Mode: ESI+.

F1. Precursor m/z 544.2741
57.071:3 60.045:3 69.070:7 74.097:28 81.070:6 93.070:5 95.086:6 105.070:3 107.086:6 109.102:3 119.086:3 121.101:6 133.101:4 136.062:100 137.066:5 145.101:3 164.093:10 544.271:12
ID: Small ions: 164.093 C7H10N5+, 107.086 C8H11+, 95.086 C7H11+, 81.070 C6H9+, 74.097 C4H12N+. Observed at 7.5 min.

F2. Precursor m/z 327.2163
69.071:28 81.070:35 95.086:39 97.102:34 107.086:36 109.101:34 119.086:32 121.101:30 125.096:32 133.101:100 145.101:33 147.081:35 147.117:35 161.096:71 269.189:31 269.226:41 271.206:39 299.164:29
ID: Best ion formula, uncertain: C18H31O5+. Estimated probability 0.63. Observed at 7.6 min.
Peak assignments: 161.096: C11H13O+ | 147.081: C10H11O+ | 125.096: C8H13O+ | 119.086: C9H11+ | 109.101: C8H13+ | 107.086: C8H11+ | 97.102: C7H13+ | 95.086: C7H11+ | 81.070: C6H9+ | 69.071: C5H9+

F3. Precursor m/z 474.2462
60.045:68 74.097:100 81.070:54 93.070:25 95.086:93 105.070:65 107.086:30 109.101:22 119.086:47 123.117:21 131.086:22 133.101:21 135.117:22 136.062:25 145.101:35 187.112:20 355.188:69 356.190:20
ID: Small ions: 119.086 C9H11+, 109.101 C8H13+, 107.086 C8H11+, 105.070 C8H9+, 95.086 C7H11+, 93.070 C7H9+, 81.070 C6H9+, 74.097 C4H12N+. Tentative formulas, best first: C24H37NNaO7+ 0.12. Observed at 7.6 min.

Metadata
Source given for the study: environmental samples
MS platform: Q Exactive HF
Preparation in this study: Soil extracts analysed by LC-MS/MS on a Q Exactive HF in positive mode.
Material: forest soil
Method: positive mode LC-MS/MS, Q Exactive HF
Setting: forest
Project: Tuebingen Forest Soil Meta-Metabolome
Accession: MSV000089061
